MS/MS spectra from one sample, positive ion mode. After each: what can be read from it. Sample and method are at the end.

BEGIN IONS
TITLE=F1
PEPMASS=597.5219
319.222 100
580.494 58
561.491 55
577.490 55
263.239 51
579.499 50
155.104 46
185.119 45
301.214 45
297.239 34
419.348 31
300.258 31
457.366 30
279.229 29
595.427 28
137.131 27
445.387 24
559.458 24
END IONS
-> Mass differences fit NH3 to 580.494. Formula: undetermined. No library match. It comes off at 6.0 min.

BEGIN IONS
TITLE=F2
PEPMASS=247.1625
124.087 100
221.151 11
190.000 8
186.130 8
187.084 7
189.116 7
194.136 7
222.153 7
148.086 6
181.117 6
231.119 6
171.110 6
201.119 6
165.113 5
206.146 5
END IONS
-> Best ion formula, uncertain: C11H23N2O4+. This scan alone may not settle the call. Estimated probability 0.59. It comes off at 5.6 min.
Peaks: 165.113 C7H17O4+ loss of C4H6N2; 181.117 C6H17N2O4+ loss of C5H6; 221.151 C9H21N2O4+ loss of C2H2

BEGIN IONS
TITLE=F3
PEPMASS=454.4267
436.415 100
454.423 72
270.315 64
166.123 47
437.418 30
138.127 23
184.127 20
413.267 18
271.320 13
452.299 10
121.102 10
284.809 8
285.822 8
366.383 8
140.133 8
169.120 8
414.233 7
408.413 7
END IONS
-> Best ion formula, uncertain: C28H56NO3+. Estimated probability 0.80. It comes off at 5.9 min.
Peaks: 121.102 C9H13+; 138.127 C9H16N+; 166.123 C10H16NO+; 270.315 C18H40N+; 436.415 C28H54NO2+ loss of H2O; 454.423 C28H56NO3+ precursor

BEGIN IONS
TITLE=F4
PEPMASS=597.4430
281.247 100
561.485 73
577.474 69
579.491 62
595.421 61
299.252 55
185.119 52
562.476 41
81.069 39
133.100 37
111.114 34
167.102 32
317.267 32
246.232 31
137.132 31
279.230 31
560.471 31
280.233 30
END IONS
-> Formula: undetermined. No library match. It comes off at 6.0 min.

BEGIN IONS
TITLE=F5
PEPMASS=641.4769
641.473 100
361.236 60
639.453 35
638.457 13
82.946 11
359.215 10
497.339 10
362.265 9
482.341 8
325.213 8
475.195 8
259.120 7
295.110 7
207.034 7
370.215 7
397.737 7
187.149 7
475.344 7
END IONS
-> Best ion formula, uncertain: C40H65O6+. This scan alone may not settle the call. It comes off at 6.0 min.

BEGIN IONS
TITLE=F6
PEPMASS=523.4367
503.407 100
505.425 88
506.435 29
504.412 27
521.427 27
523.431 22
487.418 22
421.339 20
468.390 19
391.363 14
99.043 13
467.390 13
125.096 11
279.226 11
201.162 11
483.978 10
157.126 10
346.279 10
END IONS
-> Best ion formula, uncertain: C32H59O5+. Another ion of the same compound would help confirm this. It comes off at 5.6 min.

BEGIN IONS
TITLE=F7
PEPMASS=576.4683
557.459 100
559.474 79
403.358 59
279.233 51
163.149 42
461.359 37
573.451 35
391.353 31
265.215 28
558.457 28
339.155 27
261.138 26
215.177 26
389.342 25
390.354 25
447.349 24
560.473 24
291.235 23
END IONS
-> Mass differences fit H2O to 558.457. Fragments with one fitting formula: 163.149 C12H19+. Formula: undetermined. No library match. It comes off at 5.8 min.

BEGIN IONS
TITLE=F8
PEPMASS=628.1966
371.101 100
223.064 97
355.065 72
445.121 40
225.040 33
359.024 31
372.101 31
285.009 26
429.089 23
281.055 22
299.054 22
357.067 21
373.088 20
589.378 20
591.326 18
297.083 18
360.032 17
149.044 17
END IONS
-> Reads as siloxane background ion. This scan alone may not settle the call. Estimated probability 0.93. It comes off at 5.7 min.

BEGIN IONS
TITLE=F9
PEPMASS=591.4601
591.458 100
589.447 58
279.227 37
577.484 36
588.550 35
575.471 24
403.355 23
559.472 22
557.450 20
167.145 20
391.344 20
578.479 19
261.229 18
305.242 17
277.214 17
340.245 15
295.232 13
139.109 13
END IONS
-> Fragments with one fitting formula: 167.145 C11H19O+. Formula: undetermined. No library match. It comes off at 5.7 min.

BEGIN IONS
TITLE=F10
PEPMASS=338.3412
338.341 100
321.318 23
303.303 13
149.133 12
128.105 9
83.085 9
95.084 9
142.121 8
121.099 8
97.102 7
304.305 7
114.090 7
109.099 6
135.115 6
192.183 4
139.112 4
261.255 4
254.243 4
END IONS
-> Likely the lipid FA 22:1 amide (C22H43NO, [M+H]+). Estimated probability 0.74. It comes off at 5.9 min.
Peaks: 83.085 C6H11+; 95.084 C7H11+; 97.102 C7H13+; 109.099 C8H13+; 114.090 C6H12NO+; 121.099 C9H13+; 135.115 C10H15+; 139.112 C9H15O+; 149.133 C11H17+; 261.255 C19H33+ loss of C3H11NO; 303.303 C22H39+ loss of H2O + NH3; 321.318 C22H41O+ loss of NH3; 338.341 C22H44NO+ precursor

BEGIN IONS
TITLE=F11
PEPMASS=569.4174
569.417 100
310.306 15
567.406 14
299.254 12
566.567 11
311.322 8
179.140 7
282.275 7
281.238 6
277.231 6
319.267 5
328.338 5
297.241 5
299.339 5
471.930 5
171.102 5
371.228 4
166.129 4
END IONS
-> Best ion formula, uncertain: C34H58NaO5+. Another ion of the same compound would help confirm this. It comes off at 5.7 min.

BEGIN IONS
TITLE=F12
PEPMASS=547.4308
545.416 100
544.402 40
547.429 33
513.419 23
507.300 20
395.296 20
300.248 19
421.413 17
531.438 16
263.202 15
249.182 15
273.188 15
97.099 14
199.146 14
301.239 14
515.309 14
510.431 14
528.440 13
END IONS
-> Best ion formula, uncertain: C34H59O5+. This scan alone may not settle the call. It comes off at 5.6 min.

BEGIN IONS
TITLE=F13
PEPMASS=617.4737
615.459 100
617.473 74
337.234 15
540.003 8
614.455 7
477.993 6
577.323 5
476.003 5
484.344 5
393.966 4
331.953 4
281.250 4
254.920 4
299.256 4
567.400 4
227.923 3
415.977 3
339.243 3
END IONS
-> Tentative formulas, best first: C38H65O6+ (44% of fragment height). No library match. It comes off at 5.7 min.

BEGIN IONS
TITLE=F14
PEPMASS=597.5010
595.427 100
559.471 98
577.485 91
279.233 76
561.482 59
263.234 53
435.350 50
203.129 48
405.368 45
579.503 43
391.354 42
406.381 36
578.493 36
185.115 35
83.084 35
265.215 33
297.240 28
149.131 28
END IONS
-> Mass differences fit 2 H2O to 561.482. Fragments with one fitting formula: 83.084 C6H11+. Formula: undetermined. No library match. It comes off at 5.9 min.

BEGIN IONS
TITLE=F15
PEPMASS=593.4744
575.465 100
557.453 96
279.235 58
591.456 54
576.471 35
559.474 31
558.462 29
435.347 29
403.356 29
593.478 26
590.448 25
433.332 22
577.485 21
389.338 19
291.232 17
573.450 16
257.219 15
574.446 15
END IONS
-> Composition C36H65O6+; not identified further. This scan alone may not settle the call. Estimated probability 0.94. It comes off at 5.6 min.
Peaks: 279.235 C18H31O2+; 291.232 C19H31O2+; 389.338 C26H45O2+; 403.356 C27H47O2+; 433.332 C27H45O4+; 435.347 C27H47O4+; 557.453 C36H61O4+ loss of 2 H2O; 575.465 C36H63O5+ loss of H2O; 593.478 C36H65O6+ precursor

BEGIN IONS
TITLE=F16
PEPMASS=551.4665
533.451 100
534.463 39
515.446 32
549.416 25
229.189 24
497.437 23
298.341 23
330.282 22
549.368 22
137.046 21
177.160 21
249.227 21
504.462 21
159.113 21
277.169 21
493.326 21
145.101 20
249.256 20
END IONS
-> Best ion formula, uncertain: C34H63O5+. This scan alone may not settle the call. It comes off at 6.0 min.

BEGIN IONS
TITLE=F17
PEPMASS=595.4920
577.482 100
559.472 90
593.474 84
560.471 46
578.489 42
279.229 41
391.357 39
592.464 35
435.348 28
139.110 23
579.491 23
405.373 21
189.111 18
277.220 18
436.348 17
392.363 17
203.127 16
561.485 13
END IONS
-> Best ion formula, uncertain: C36H67O6+. Estimated probability 0.80. It comes off at 5.8 min.
Peaks: 139.110 C9H15O+; 189.111 C9H17O4+; 203.127 C10H19O4+; 277.220 C18H29O2+; 279.229 C18H31O2+; 391.357 C26H47O2+; 405.373 C27H49O2+; 435.348 C27H47O4+; 559.472 C36H63O4+ loss of 2 H2O; 577.482 C36H65O5+ loss of H2O

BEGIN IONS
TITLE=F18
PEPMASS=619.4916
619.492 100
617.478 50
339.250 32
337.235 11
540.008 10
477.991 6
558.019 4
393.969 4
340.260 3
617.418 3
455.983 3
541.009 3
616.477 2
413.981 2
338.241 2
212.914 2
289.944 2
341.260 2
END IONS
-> Best ion formula, uncertain: C36H68NaO6+. Another ion of the same compound would help confirm this. It comes off at 5.9 min.

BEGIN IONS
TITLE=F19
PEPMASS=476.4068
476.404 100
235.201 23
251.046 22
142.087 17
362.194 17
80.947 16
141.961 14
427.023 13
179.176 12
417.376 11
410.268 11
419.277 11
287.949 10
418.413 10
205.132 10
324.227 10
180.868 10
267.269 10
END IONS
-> Best ion formula, uncertain: C28H55NNaO3+. Another ion of the same compound would help confirm this. It comes off at 5.9 min.

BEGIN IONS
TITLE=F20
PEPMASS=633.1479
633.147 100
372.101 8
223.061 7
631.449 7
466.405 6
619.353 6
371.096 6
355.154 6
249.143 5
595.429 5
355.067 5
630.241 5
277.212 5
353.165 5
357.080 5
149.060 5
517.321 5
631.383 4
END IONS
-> Best ion formula, uncertain: C27H30NaO16+. Another ion of the same compound would help confirm this. It comes off at 5.7 min.

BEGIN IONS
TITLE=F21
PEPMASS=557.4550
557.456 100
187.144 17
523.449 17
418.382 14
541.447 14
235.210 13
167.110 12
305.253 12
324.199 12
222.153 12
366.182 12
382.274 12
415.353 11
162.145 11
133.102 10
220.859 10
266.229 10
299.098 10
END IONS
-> Best ion formula, uncertain: C36H61O4+. This scan alone may not settle the call. Some main peaks are unassigned, so the spectrum may be mixed. It comes off at 5.8 min.

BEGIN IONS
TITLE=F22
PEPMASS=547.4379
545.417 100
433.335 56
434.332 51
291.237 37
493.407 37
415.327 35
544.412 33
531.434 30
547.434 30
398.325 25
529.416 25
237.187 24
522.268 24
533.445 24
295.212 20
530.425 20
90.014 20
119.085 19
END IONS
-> Best ion formula, uncertain: C34H59O5+. This scan alone may not settle the call. Some main peaks are unassigned, so the spectrum may be mixed. It comes off at 5.7 min.

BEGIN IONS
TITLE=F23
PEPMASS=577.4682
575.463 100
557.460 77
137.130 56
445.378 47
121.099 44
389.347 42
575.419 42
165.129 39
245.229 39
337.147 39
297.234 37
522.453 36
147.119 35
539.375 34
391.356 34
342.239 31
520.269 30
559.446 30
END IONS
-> Mass differences fit HF to 557.460. Fragments with one fitting formula: 165.129 C11H17O+. Formula: undetermined. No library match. It comes off at 5.6 min.

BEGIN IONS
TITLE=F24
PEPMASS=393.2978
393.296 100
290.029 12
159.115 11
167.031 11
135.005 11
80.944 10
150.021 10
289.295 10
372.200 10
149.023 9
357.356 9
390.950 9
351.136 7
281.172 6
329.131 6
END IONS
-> Best ion formula, uncertain: C22H42NaO4+. This scan alone may not settle the call. It comes off at 5.9 min.

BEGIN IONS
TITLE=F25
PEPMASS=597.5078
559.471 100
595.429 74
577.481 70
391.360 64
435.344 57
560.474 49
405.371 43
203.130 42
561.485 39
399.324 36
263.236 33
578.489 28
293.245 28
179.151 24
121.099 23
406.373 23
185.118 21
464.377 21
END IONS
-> Best ion formula, uncertain: C36H69O6+. This scan alone may not settle the call. Estimated probability 0.76. It comes off at 5.8 min.
Peaks: 185.118 C10H17O3+; 203.130 C10H19O4+; 263.236 C18H31O+; 293.245 C19H33O2+; 391.360 C26H47O2+; 405.371 C27H49O2+; 561.485 C36H65O4+ loss of 2 H2O

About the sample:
Organism or sample type: Homo sapiens
MS platform: maXis
Study design: Human blood plasma was collected over time after a dose of probe drugs (omeprazole, dextromethorphan, caffeine, midazolam) before and after antibiotic treatment to test how the gut microbiome affects drug metabolism. The data also serve to test ion identity networking.
Preparation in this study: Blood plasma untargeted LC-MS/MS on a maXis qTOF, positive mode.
Material: blood plasma
Clinical group: after antibiotics
Method: LC-MS/MS positive mode maXis
Treatment: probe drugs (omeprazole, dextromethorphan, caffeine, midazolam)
Time: 005 min after dosing
Study: INN - Drug Metabolism Blood
Keywords: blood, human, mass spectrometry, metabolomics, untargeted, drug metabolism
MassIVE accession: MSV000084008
